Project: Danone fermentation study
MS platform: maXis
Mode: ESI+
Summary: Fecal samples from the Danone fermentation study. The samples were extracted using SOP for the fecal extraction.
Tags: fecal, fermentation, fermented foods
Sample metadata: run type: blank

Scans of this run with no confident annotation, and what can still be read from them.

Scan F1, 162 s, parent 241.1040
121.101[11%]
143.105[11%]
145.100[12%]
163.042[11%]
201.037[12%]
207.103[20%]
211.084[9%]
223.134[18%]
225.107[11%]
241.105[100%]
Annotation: No confident formula. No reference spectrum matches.

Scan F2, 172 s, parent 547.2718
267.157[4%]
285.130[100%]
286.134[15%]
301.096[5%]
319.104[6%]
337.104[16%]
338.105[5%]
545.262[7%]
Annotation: Likely the lipid MG 9:1;O2 (C12H22O6, [2M+Na]+). Another ion of the same compound would help confirm this. Estimated probability 0.73.
Annotated peaks: 285.130 C12H22NaO6+; 267.157 C13H24NaO4+

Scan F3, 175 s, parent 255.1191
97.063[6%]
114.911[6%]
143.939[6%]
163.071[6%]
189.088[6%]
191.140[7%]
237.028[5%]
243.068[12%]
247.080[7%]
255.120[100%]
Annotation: No confident formula. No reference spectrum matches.

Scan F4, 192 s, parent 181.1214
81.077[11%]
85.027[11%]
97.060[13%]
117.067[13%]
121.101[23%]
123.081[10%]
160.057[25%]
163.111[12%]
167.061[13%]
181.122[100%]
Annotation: Tentative composition C11H17O2+.

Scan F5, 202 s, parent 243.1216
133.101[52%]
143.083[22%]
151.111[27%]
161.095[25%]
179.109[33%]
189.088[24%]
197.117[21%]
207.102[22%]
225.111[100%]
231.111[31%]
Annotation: Tentative composition C12H19O5+. Another ion of the same compound would help confirm this.

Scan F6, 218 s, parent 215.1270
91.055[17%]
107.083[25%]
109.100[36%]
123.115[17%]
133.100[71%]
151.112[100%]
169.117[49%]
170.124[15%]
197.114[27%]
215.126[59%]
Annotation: Losses from the precursor: CH2O2 + H2O to 151.112. No confident formula. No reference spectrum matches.

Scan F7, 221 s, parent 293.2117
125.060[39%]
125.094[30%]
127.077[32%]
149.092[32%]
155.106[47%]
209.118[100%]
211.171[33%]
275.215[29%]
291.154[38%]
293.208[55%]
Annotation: Tentative composition C18H29O3+. This scan alone may not settle the call.

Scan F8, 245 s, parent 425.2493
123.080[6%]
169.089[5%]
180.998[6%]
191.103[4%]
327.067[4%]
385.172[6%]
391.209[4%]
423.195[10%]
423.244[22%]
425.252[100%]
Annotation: No confident formula. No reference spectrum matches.

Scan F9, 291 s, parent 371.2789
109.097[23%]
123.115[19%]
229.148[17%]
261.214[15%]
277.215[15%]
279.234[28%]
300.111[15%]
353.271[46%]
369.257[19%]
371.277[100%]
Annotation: Tentative composition C21H39O5+.

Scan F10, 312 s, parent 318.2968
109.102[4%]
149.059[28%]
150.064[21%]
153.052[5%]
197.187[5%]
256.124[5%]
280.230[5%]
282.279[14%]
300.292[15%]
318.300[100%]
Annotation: Small ions: 109.102 C8H13+. No confident formula. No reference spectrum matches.

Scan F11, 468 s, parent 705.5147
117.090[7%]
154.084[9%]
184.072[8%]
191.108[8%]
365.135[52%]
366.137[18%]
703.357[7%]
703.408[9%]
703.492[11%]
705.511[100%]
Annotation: No confident formula. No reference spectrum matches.

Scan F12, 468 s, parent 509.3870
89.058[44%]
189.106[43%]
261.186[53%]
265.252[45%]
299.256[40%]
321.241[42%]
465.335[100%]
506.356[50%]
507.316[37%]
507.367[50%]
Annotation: No confident formula. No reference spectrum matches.

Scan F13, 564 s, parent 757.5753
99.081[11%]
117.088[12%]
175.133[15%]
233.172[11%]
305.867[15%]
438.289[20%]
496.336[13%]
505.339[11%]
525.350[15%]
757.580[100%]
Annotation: Small ions: 99.081 C6H11O+. No confident formula. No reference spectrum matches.

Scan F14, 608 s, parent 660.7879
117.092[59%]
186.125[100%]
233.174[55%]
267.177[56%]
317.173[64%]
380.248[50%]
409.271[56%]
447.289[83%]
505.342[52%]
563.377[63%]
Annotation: Small ions: 117.092 C6H13O2+. No confident formula. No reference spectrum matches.
